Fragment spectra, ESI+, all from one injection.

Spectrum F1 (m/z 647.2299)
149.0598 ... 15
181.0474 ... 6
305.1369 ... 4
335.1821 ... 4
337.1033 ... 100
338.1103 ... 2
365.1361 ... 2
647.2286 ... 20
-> Likely formula C30H40O14 ([M+Na]+, ion C30H40NaO14+). Another ion of the same compound would help confirm this. Estimated probability 0.75. tR 247 s.
Peak assignments: m/z 647.2286 C30H40NaO14+ precursor | m/z 337.1033 C18H18NaO5+ | m/z 335.1821 C17H28NaO5+ | m/z 181.0474 C7H10NaO4+ | m/z 149.0598 C9H9O2+

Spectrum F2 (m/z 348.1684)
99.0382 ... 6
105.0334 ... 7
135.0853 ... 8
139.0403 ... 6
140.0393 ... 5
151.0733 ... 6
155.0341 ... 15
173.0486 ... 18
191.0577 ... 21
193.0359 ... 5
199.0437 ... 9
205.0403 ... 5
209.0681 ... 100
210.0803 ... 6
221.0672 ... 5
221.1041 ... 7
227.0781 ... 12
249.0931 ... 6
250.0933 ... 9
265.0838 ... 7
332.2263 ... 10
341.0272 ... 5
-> Tentative composition C21H22N3O2+. A better scan would help confirm this. Much of the strong signal is not assigned to this ion. tR 254 s.

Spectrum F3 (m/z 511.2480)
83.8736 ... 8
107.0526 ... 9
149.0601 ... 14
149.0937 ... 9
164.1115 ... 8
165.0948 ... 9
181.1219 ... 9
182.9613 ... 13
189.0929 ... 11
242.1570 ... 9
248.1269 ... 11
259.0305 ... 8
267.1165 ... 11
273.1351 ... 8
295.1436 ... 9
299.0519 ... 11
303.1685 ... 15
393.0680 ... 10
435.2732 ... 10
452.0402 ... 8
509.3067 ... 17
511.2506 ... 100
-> Tentative composition C22H35N6O8+. This spectrum alone may not be enough to confirm it. tR 313 s.

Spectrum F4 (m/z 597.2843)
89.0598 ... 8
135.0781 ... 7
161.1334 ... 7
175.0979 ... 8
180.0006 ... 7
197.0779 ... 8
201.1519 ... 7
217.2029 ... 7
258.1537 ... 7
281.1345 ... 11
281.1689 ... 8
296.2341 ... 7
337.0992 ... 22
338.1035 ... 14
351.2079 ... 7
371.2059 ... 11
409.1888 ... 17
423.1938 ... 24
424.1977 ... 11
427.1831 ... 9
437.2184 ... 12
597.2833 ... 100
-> Low-mass fragments fit 89.0598 C4H9O2+. Commonly read as 89.0598 (polyethylene glycol unit), though other structures fit. tR 347 s.

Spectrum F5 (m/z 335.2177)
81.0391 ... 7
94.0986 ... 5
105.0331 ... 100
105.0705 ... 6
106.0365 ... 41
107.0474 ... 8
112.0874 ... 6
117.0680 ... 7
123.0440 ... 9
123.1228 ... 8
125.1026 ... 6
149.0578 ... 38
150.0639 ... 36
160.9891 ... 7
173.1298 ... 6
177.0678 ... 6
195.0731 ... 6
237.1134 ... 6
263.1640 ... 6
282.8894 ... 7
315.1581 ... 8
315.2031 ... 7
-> Tentative composition C18H32NaO4+. A better scan would help confirm this. Estimated probability 0.84. tR 352 s.
Peak assignments: m/z 149.0578 C7H10NaO2+ | m/z 123.0440 C7H7O2+ | m/z 107.0474 C5H8NaO+ | m/z 105.0705 C8H9+ | m/z 105.0331 C7H5O+

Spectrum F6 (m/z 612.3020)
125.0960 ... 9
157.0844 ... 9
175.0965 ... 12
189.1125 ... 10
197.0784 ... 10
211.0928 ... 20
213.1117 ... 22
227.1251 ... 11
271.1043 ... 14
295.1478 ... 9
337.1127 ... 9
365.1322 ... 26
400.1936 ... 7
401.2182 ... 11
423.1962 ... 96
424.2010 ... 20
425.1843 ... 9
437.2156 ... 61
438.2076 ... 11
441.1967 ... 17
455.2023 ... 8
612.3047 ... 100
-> Low-mass fragments fit 125.0960 C8H13O+. tR 357 s.

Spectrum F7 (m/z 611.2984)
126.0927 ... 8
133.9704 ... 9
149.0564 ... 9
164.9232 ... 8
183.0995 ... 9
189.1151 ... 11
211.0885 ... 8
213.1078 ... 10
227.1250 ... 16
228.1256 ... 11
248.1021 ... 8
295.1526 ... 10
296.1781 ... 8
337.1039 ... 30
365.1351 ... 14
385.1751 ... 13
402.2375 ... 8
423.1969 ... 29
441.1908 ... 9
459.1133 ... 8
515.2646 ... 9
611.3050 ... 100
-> Tentative composition C29H48NaO12+. A better scan would help confirm this. tR 359 s.

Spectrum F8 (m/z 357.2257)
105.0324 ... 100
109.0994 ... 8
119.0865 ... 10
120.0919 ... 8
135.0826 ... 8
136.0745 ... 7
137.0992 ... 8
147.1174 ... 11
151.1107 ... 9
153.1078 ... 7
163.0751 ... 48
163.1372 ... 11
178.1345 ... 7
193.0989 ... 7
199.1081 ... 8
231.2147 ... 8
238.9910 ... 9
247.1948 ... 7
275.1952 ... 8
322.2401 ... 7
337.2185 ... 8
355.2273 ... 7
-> Tentative composition C19H33O6+. This spectrum alone may not be enough to confirm it. Estimated probability 0.67. tR 367 s.
Peak assignments: m/z 163.0751 C10H11O2+ | m/z 151.1107 C10H15O+ | m/z 105.0324 C7H5O+

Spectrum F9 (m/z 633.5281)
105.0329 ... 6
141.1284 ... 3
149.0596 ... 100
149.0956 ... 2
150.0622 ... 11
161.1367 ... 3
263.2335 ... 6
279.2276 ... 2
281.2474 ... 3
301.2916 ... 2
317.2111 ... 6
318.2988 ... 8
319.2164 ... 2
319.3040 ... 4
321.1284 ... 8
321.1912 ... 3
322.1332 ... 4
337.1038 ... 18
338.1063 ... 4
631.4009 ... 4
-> Tentative composition C36H73O8+. A better scan would help confirm this. Estimated probability 0.87. tR 384 s.
Candidates for C18H36O4 [2M+H]+, with the chance of each: 9,10-Dihydroxystearic acid, CCCCCCCCC(O)C(O)CCCCCCCC(=O)O: 0.30 | 1-[(2S,5R)-5-ethyloxolan-2-yl]dodecane-1,4,5-triol, CCCCCCCC(O)C(O)CCC(O)C1CCC(CC)O1: 0.05 | 10,11-dihydroxy stearic acid, CCCCCCCC(O)C(O)CCCCCCCCC(=O)O: 0.03 | not listed: 0.62
Peak assignments: m/z 317.2111 C20H29O3+ | m/z 149.0596 C9H9O2+ | m/z 105.0329 C7H5O+

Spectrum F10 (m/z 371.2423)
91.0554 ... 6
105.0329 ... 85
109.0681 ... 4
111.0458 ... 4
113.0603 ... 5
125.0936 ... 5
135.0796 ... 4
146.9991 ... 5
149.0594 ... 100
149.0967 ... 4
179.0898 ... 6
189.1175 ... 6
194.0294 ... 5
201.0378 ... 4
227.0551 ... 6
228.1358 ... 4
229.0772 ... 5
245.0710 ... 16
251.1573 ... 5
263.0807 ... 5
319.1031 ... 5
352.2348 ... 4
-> Tentative formulas, best first: C20H35O6+ 0.47. tR 388 s.

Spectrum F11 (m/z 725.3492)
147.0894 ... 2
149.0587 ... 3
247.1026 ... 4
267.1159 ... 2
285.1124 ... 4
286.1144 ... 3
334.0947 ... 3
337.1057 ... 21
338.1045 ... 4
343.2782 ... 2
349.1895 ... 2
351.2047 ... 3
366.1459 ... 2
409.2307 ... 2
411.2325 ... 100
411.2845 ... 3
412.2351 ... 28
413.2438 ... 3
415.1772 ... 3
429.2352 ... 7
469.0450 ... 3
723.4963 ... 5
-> Tentative composition C38H54NaO12+. Estimated probability 0.52. tR 389 s.
Peak assignments: m/z 411.2325 C20H36NaO7+ | m/z 337.1057 C20H17O5+ | m/z 285.1124 C17H17O4+

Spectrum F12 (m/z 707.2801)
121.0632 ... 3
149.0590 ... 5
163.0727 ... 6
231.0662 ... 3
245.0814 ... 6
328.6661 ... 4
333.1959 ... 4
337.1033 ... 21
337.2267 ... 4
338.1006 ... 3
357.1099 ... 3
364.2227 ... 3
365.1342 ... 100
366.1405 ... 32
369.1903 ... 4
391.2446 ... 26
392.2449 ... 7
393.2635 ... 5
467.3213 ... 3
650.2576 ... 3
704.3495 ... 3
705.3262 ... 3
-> Tentative composition C40H44NaO10+. Estimated probability 0.57. tR 399 s.
Peak assignments: m/z 369.1903 C19H29O7+ | m/z 365.1342 C20H22NaO5+ | m/z 337.1033 C18H18NaO5+ | m/z 245.0814 C14H13O4+ | m/z 163.0727 C8H12NaO2+ | m/z 149.0590 C9H9O2+

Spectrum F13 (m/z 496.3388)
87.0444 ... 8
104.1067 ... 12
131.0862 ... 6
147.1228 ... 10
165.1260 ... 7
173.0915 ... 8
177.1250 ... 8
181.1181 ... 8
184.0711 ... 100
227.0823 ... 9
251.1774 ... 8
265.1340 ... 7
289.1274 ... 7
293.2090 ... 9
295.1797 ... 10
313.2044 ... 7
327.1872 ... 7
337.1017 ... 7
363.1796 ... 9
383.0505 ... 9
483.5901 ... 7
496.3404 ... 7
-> Tentative composition C24H51NO7P+. tR 405 s.

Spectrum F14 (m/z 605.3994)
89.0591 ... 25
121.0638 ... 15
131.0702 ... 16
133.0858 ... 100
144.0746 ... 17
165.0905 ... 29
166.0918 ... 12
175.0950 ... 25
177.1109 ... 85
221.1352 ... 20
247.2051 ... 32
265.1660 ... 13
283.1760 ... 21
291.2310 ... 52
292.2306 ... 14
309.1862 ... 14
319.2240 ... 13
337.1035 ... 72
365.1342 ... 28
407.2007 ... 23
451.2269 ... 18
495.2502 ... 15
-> Low-mass fragments fit 133.0858 C6H13O3+, 131.0702 C6H11O3+, 89.0591 C4H9O2+. Commonly read as 133.0858 (polyethylene glycol unit), 89.0591 (polyethylene glycol unit), though other structures fit. tR 409 s.

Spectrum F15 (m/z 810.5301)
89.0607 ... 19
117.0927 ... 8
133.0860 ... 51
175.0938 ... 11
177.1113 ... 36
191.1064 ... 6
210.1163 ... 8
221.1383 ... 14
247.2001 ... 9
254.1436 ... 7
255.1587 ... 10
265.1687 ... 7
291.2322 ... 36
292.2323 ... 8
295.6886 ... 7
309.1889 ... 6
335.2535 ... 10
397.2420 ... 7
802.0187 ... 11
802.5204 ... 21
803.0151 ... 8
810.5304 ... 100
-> Low-mass fragments fit 133.0860 C6H13O3+. Commonly read as 133.0860 (polyethylene glycol unit), though other structures fit. tR 412 s.

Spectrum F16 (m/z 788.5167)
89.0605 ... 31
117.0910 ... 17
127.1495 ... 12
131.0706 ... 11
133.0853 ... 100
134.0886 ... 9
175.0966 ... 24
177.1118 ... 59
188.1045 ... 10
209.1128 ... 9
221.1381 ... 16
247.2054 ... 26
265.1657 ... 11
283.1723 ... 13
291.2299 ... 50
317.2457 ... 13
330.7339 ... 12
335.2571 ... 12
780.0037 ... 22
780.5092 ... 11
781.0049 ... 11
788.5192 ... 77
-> Low-mass fragments fit 131.0706 C6H11O3+, 117.0910 C6H13O2+. tR 412 s.

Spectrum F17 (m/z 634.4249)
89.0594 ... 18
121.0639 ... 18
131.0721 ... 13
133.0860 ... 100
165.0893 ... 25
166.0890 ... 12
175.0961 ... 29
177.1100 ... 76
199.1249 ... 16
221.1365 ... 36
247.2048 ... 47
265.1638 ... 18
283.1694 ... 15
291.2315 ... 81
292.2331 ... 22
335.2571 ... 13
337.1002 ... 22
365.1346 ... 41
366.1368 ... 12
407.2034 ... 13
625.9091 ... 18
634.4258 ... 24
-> Low-mass fragments fit 133.0860 C6H13O3+, 89.0594 C4H9O2+. Commonly read as 133.0860 (polyethylene glycol unit), 89.0594 (polyethylene glycol unit), though other structures fit. tR 418 s.

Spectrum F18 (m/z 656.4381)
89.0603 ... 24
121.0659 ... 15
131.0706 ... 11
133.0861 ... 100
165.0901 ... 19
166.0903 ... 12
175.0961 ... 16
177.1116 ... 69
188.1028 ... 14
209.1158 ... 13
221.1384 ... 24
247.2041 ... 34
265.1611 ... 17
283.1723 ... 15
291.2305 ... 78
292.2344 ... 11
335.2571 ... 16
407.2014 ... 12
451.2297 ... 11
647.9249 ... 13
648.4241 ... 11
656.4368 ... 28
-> Low-mass fragments fit 133.0861 C6H13O3+, 131.0706 C6H11O3+, 89.0603 C4H9O2+. Commonly read as 133.0861 (polyethylene glycol unit), 89.0603 (polyethylene glycol unit), though other structures fit. tR 418 s.

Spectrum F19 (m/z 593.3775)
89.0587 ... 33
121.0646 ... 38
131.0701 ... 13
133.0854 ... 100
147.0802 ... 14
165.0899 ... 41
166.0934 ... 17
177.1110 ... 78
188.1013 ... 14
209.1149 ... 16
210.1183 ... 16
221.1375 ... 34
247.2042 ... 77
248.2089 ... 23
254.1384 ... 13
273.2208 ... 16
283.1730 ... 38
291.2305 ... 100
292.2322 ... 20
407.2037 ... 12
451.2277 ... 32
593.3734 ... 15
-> Low-mass fragments fit 131.0701 C6H11O3+, 121.0646 C8H9O+, 89.0587 C4H9O2+. Commonly read as 89.0587 (polyethylene glycol unit), though other structures fit. tR 420 s.

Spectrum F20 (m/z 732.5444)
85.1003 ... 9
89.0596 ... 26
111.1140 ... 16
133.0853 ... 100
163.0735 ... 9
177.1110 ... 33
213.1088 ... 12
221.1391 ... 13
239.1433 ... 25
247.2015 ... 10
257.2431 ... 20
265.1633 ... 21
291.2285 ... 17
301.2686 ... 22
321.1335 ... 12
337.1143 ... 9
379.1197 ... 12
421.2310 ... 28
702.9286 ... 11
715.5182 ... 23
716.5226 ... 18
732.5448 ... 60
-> Likely formula C36H74O13 ([M+NH4]+, ion C36H78NO13+). Estimated probability 0.85. tR 421 s.
Candidates for C36H74O13 [M+NH4]+, with the chance of each: CCCCCCCCCCCCOCCOCCOCCOCCOCCOCCOCCOCCOCCOCCOCCOCCO: 0.45 | CCCCCCCCOCCOCCOCCOCCOCCOCCOCCOCCOCCOCCOCCOCCOCCCC: 0.04 | CCCCCCOCCOCCOCCOCCOCCOCCOCCOCCOCCOCCOCCOCCOCCCCCC: 0.03 | CCCCCCCOCCOCCOCCOCCOCCOCCOCCOCCOCCOCCOCCOCCOCCCCC: 0.03 | not listed: 0.45
Peak assignments: m/z 732.5448 C36H78NO13+ precursor | m/z 715.5182 C36H75O13+ (loss of NH3) | m/z 321.1335 C17H21O6+ | m/z 265.1633 C12H25O6+ | m/z 239.1433 C17H19O+ | m/z 177.1110 C8H17O4+ | m/z 133.0853 C6H13O3+ | m/z 89.0596 C4H9O2+ | m/z 85.1003 C6H13+

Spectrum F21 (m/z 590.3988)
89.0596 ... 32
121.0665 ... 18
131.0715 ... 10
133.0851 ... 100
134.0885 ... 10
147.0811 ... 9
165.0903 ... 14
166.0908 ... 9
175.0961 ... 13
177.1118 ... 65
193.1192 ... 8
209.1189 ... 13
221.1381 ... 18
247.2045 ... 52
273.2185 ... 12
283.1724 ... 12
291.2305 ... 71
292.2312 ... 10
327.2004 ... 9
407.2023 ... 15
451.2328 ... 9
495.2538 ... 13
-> Low-mass fragments fit 89.0596 C4H9O2+. Commonly read as 89.0596 (polyethylene glycol unit), though other structures fit. Tentative formulas, best first: C29H56N3O9+ 0.26. tR 421 s.

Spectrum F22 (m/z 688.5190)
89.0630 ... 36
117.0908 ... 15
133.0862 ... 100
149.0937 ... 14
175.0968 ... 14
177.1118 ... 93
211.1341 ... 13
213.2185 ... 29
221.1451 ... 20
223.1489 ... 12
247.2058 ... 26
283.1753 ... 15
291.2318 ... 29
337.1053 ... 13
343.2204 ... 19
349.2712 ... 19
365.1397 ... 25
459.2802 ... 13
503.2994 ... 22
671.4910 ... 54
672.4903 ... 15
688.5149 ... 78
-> Likely formula C34H70O12 ([M+NH4]+, ion C34H74NO12+). Likely class: Organooxygen compounds. Estimated probability 0.74. tR 422 s.
Candidates for C34H70O12 [M+NH4]+, with the chance of each: CCCCCCCCCCCCOCCOCCOCCOCCOCCOCCOCCOCCOCCOCCOCCO: 0.19 | not listed: 0.81
Peak assignments: m/z 688.5149 C34H74NO12+ precursor | m/z 672.4903 C33H70NO12+ (loss of CH4) | m/z 671.4910 C34H71O12+ (loss of NH3) | m/z 459.2802 C20H43O11+ | m/z 349.2712 C22H37O3+ | m/z 291.2318 C19H31O2+ | m/z 283.1753 C12H27O7+ | m/z 247.2058 C17H27O+ | m/z 211.1341 C15H17N+• | m/z 177.1118 C8H17O4+ | m/z 175.0968 C8H15O4+ | m/z 133.0862 C6H13O3+ | m/z 117.0908 C6H13O2+

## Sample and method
Organism: Homo sapiens
Instrument: maXis
Study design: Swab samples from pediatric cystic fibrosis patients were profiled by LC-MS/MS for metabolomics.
Clinical group: pediatric cystic fibrosis
Method: maXis LC-MS/MS
Dataset: Pediatric CF samples
